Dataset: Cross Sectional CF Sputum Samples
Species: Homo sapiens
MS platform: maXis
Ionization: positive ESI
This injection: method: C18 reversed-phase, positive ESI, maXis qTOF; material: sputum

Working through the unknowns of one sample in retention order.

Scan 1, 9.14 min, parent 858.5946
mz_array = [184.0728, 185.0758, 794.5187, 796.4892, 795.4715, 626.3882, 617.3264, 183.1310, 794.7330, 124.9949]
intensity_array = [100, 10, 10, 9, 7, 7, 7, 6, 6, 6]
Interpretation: Tentative composition C50H85NO8P+. Confidence 0.58.

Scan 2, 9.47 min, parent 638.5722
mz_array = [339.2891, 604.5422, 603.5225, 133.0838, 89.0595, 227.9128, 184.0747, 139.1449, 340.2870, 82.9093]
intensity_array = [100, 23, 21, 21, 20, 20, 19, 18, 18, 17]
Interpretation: Ion C39H76NO5+, likely [M+NH4]+ of C39H72O5; structure open. Much of the strong signal is not assigned to this ion.

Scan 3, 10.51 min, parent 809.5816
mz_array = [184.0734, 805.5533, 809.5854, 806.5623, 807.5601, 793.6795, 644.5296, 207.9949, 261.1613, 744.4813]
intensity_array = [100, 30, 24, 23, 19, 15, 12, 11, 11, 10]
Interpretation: Ion C45H82N2O8P+, likely [M+NH4]+ of C45H78NO8P; structure open. Confidence 0.75.

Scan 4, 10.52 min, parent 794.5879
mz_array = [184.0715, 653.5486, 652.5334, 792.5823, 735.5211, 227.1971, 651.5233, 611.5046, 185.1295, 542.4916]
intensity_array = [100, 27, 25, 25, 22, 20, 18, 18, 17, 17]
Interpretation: Tentative composition C42H85NO10P+.

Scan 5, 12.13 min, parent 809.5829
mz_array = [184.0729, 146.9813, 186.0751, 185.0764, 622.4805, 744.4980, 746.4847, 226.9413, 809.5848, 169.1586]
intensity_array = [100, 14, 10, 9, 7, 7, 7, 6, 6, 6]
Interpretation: Tentative composition C45H82N2O8P+.

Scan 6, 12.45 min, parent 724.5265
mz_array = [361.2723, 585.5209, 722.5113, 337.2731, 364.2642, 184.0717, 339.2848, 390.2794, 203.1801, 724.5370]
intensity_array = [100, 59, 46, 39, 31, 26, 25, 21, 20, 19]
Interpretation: Fragments: 585.5209 C39H69O3+, 364.2642 C25H34NO+, 361.2723 C23H37O3+, 337.2731 C21H37O3+, 203.1801 C15H23+. Tentative composition C41H75NO7P+. Class: Glycerophospholipids. Confidence 0.75.
